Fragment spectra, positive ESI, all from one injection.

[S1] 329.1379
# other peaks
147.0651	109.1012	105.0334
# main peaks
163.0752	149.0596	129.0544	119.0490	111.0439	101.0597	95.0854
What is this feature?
Tentatively 2-(2-benzoyloxyethoxy)ethyl 4-methylbenzoate, Cc1ccc(C(=O)OCCOCCOC(=O)c2ccccc2)cc1 (C19H20O5, [M+H]+). Class: Benzene and substituted derivatives. Observed at 379 s.
Chance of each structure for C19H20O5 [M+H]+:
  0.58 2-(2-benzoyloxyethoxy)ethyl 4-methylbenzoate, Cc1ccc(C(=O)OCCOCCOC(=O)c2ccccc2)cc1
  0.42 something else
Peaks:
  95.0854 C7H11+
  101.0597 C5H9O2+
  105.0334 C7H5O+
  109.1012 C8H13+
  111.0439 C6H7O2+
  119.0490 C8H7O+
  129.0544 C6H9O3+
  147.0651 C6H11O4+
  149.0596 C9H9O2+
  163.0752 C10H11O2+

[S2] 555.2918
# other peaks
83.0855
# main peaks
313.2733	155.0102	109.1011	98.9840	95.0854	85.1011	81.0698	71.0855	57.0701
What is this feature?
Probably LPI 16:0, C25H49O12P, as [M+H-H2O]+. Observed at 379 s.
Peaks:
  57.0701 C4H9+
  71.0855 C5H11+
  81.0698 C6H9+
  83.0855 C6H11+
  85.1011 C6H13+
  95.0854 C7H11+
  98.9840 H4O4P+
  109.1011 C8H13+
  155.0102 C3H8O5P+
  313.2733 C19H37O3+

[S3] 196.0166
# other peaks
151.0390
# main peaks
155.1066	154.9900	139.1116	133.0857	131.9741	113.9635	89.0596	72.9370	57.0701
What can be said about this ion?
Reads as iron adduct ion (FeC6H10N3O+). This scan alone may not settle the call. Observed at 378 s.

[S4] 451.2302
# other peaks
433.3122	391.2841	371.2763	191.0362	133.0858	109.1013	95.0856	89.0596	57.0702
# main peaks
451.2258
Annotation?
Low-mass fragments fit 133.0858 C6H13O3+, 109.1013 C8H13+, 95.0856 C7H11+, 89.0596 C4H9O2+, 57.0702 C4H9+. Commonly read as 133.0858 (polyethylene glycol unit), 89.0596 (polyethylene glycol unit), though other structures fit. Observed at 387 s.

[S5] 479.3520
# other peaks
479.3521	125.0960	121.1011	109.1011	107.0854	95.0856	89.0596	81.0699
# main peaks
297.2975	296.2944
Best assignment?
Tentative composition C24H51N2O5S+. Observed at 380 s.
Chance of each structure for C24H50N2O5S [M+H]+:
  0.44 CCCCCCCCCCCCCCCC(=O)NCCC[N+](C)(C)CC(O)CS(=O)(=O)[O-]
  0.56 something else
Peaks:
  95.0856 C7H11+
  296.2944 C19H38NO+
  479.3521 C24H51N2O5S+ (precursor)

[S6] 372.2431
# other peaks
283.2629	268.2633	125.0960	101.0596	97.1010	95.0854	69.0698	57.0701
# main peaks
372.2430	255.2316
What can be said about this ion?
Low-mass fragments fit 125.0960 C8H13O+, 101.0596 C5H9O2+, 97.1010 C7H13+, 95.0854 C7H11+, 69.0698 C5H9+, 57.0701 C4H9+. Observed at 376 s.

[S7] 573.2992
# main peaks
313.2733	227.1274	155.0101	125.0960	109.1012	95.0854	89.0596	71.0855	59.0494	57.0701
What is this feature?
Low-mass fragments fit 125.0960 C8H13O+, 109.1012 C8H13+, 95.0854 C7H11+, 89.0596 C4H9O2+, 71.0855 C5H11+, 59.0494 C3H7O+, 57.0701 C4H9+. Commonly read as 89.0596 (polyethylene glycol unit), though other structures fit. Observed at 381 s.

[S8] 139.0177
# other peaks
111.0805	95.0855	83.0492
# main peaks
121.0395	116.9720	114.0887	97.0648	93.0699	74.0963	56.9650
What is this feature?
Unknown. Observed at 375 s.

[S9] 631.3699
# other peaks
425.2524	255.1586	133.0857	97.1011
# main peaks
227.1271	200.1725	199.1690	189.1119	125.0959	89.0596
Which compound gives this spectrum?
Tentative composition C32H55O12+. Observed at 373 s.
Peaks:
  89.0596 C4H9O2+
  97.1011 C7H13+
  125.0959 C8H13O+
  133.0857 C6H13O3+
  189.1119 C9H17O4+
  199.1690 C12H23O2+
  227.1271 C12H19O4+
  255.1586 C14H23O4+
  425.2524 C23H37O7+

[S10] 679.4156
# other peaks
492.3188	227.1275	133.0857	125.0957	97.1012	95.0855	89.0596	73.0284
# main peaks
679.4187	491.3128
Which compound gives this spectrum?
Tentative formulas, best first: C36H59N2O10+ (89% of fragment height); C39H60NaO8+ (93% of fragment height). Low-mass fragments fit 133.0857 C6H13O3+, 125.0957 C8H13O+, 97.1012 C7H13+, 95.0855 C7H11+, 89.0596 C4H9O2+, 73.0284 C3H5O2+. Commonly read as 133.0857 (polyethylene glycol unit), 89.0596 (polyethylene glycol unit), though other structures fit. Observed at 381 s.

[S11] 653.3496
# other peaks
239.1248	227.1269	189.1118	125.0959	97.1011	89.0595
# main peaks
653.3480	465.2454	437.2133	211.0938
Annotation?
C32H54NaO12+; most likely C32H54O12 as [M+Na]+. No structure assigned. Observed at 372 s.
Peaks:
  89.0595 C4H9O2+
  97.1011 C7H13+
  125.0959 C8H13O+
  189.1118 C9H17O4+
  211.0938 C9H16NaO4+
  227.1269 C12H19O4+
  239.1248 C11H20NaO4+
  437.2133 C21H34NaO8+
  465.2454 C23H38NaO8+
  653.3480 C32H54NaO12+ (precursor)

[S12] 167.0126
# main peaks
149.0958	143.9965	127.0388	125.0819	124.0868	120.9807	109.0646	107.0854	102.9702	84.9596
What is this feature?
Reads as calcium adduct ion (CaC5H7N2O2+). This scan alone may not settle the call. Observed at 386 s.

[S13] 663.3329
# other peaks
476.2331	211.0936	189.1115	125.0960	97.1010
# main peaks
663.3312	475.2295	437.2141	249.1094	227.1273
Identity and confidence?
C33H52NaO12+; most likely C33H52O12 as [M+Na]+. No structure assigned. This ion alone may not settle the call. Observed at 370 s.
Peaks:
  97.1010 C7H13+
  125.0960 C8H13O+
  189.1115 C9H17O4+
  211.0936 C9H16NaO4+
  227.1273 C12H19O4+
  249.1094 C12H18NaO4+
  437.2141 C21H34NaO8+
  475.2295 C24H36NaO8+
  663.3312 C33H52NaO12+ (precursor)

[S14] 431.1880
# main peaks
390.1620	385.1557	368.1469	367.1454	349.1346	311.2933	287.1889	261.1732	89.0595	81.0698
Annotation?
Low-mass fragments fit 89.0595 C4H9O2+, 81.0698 C6H9+. Observed at 382 s.

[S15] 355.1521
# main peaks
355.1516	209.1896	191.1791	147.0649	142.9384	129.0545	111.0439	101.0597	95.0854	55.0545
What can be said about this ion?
Tentative formulas, best first: C21H23O5+ (81% of fragment height). Low-mass fragments fit 129.0545 C6H9O3+, 111.0439 C6H7O2+, 101.0597 C5H9O2+, 95.0854 C7H11+, 55.0545 C4H7+. Observed at 382 s.

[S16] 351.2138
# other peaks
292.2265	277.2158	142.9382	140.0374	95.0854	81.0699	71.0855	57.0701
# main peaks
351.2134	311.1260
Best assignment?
C18H32NaO5+; most likely C18H32O5 as [M+Na]+. No structure assigned. Observed at 377 s.

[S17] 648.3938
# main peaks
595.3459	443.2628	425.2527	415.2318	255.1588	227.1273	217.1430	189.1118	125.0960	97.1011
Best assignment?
Tentative composition C32H58NO12+. Observed at 372 s.
Peaks:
  97.1011 C7H13+
  125.0960 C8H13O+
  189.1118 C9H17O4+
  217.1430 C11H21O4+
  227.1273 C12H19O4+
  255.1588 C14H23O4+
  415.2318 C21H35O8+
  425.2527 C23H37O7+
  443.2628 C23H39O8+
  595.3459 C32H51O10+ loss of 2 H2O + NH3

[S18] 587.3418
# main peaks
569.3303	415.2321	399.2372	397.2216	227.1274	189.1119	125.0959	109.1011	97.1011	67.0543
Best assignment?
Tentative composition C30H51O11+. Observed at 369 s.
Peaks:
  67.0543 C5H7+
  97.1011 C7H13+
  109.1011 C8H13+
  125.0959 C8H13O+
  189.1119 C9H17O4+
  227.1274 C12H19O4+
  397.2216 C21H33O7+
  399.2372 C21H35O7+
  415.2321 C21H35O8+
  569.3303 C30H49O10+ loss of H2O

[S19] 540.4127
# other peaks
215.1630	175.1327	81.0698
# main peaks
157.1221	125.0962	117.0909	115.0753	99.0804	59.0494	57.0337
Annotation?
C27H58NO9+; most likely C27H54O9 as [M+NH4]+. No structure assigned. Class: Organooxygen compounds. This scan alone may not settle the call. Observed at 375 s.
Chance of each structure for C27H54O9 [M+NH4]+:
  0.16 C=CCOCC(C)OCC(C)OCC(C)OCC(C)OCC(C)OCC(C)OCC(C)OCC(C)O (in silico)
  0.84 something else
Peaks:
  57.0337 C3H5O+
  59.0494 C3H7O+
  81.0698 C6H9+
  99.0804 C6H11O+
  115.0753 C6H11O2+
  117.0909 C6H13O2+
  125.0962 C8H13O+
  157.1221 C9H17O2+
  175.1327 C9H19O3+
  215.1630 C12H23O3+

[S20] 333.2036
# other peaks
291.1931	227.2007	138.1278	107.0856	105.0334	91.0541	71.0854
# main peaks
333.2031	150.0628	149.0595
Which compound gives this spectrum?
Tentative composition C18H30NaO4+. The call may need more than this one scan. Observed at 381 s.
Peaks:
  71.0854 C5H11+
  91.0541 C7H7+
  105.0334 C7H5O+
  107.0856 C8H11+
  149.0595 C9H9O2+
  227.2007 C14H27O2+
  291.1931 C16H28NaO3+ loss of C2H2O
  333.2031 C18H30NaO4+ (precursor)

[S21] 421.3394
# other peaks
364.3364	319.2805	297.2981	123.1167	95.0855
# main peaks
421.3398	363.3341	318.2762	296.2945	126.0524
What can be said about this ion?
[M+Na]+ of C23H46N2O3; probably pendecamaine, CCCCCCCCCCCCCCCC(=O)NCCC[N+](C)(C)CC(=O)[O-] or a near isomer. Observed at 384 s.
Chance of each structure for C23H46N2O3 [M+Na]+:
  0.77 pendecamaine, CCCCCCCCCCCCCCCC(=O)NCCC[N+](C)(C)CC(=O)[O-]
  0.23 something else
Peaks:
  95.0855 C7H11+
  123.1167 C9H15+
  126.0524 C4H9NNaO2+
  296.2945 C19H38NO+
  318.2762 C19H37NNaO+
  363.3341 C21H44N2NaO+ loss of C2H2O2
  421.3398 C23H46N2NaO3+ (precursor)

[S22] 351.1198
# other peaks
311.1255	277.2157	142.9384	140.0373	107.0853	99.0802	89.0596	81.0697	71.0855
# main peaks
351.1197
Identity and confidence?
Tentatively 2-(2-benzoyloxyethoxy)ethyl 4-methylbenzoate, Cc1ccc(C(=O)OCCOCCOC(=O)c2ccccc2)cc1 (C19H20O5, [M+Na]+). Class: Benzene and substituted derivatives. This ion alone may not settle the call. Observed at 380 s.
Peaks:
  71.0855 C5H11+
  81.0697 C6H9+
  99.0802 C6H11O+
  107.0853 C8H11+
  351.1197 C19H20NaO5+ (precursor)

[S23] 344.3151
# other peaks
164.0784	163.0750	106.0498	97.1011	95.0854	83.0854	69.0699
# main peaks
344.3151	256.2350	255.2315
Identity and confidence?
C20H42NO3+; most likely C20H42NO3 as [M]+. No structure assigned. Observed at 378 s.
Chance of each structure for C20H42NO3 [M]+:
  0.13 CCCCCCCCCCCCCC(=O)OCC[N+](C)(C)CCO (in silico)
  0.87 something else
Peaks:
  69.0699 C5H9+
  83.0854 C6H11+
  95.0854 C7H11+
  106.0498 C3H8NO3+
  255.2315 C16H31O2+ loss of C4H11NO
  344.3151 C20H42NO3+ (precursor)

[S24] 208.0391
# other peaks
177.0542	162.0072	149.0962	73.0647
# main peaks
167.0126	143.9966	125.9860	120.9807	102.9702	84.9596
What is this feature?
Reads as calcium adduct ion (CaC7H10N3O2+). Observed at 376 s.

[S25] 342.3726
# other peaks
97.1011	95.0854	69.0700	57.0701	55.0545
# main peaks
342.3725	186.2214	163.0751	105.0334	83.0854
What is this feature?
Tentative composition C22H48NO+. This scan alone may not settle the call. Observed at 378 s.
Chance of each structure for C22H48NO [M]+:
  0.12 CCCCCCCCCC[N+](C)(C)CCCCCCCCCCO (in silico)
  0.88 something else
Peaks:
  55.0545 C4H7+
  57.0701 C4H9+
  69.0700 C5H9+
  83.0854 C6H11+
  95.0854 C7H11+
  97.1011 C7H13+
  186.2214 C12H28N+
  342.3725 C22H48NO+ (precursor)

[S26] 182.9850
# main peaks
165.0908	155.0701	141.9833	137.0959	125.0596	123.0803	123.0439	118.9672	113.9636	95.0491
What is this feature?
Likely inorganic or metal-containing ion. This scan alone may not settle the call. Observed at 379 s.

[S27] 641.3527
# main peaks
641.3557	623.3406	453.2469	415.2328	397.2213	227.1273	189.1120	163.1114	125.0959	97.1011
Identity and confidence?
C33H53O12+; most likely C33H52O12 as [M+H]+. No structure assigned. Observed at 370 s.
Peaks:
  97.1011 C7H13+
  125.0959 C8H13O+
  163.1114 C11H15O+
  189.1120 C9H17O4+
  227.1273 C12H19O4+
  397.2213 C21H33O7+
  415.2328 C21H35O8+
  453.2469 C24H37O8+
  623.3406 C33H51O11+ loss of H2O
  641.3557 C33H53O12+ (precursor)

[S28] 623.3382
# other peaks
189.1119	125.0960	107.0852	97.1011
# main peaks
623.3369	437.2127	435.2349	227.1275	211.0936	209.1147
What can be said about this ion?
C31H52NaO11+; most likely C31H52O11 as [M+Na]+. No structure assigned. Observed at 373 s.
Peaks:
  97.1011 C7H13+
  107.0852 C8H11+
  125.0960 C8H13O+
  189.1119 C9H17O4+
  209.1147 C10H18NaO3+
  211.0936 C9H16NaO4+
  227.1275 C12H19O4+
  435.2349 C22H36NaO7+
  437.2127 C21H34NaO8+
  623.3369 C31H52NaO11+ (precursor)

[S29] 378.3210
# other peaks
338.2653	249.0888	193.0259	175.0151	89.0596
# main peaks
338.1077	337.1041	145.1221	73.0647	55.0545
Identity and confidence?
Tentative composition C20H44NO5+. Observed at 376 s.
Peaks:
  55.0545 C4H7+
  73.0647 C4H9O+
  145.1221 C8H17O2+

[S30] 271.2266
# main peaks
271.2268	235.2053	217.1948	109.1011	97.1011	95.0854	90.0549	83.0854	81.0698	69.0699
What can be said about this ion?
C16H31O3+; most likely C16H30O3 as [M+H]+. No structure assigned. Observed at 386 s.
Peaks:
  69.0699 C5H9+
  81.0698 C6H9+
  83.0854 C6H11+
  95.0854 C7H11+
  97.1011 C7H13+
  109.1011 C8H13+
  217.1948 C16H25+ loss of 3 H2O
  235.2053 C16H27O+ loss of 2 H2O
  271.2268 C16H31O3+ (precursor)

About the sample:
Source given for the study: built environment
Acquired on: Q Exactive
Material: metal surface swab
Surface location: building_door_handle
Method: C18 positive ESI Q Exactive Plus
Setting: research building
Extract: 50% ethanol
Dataset: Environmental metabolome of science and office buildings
Tags: built environment
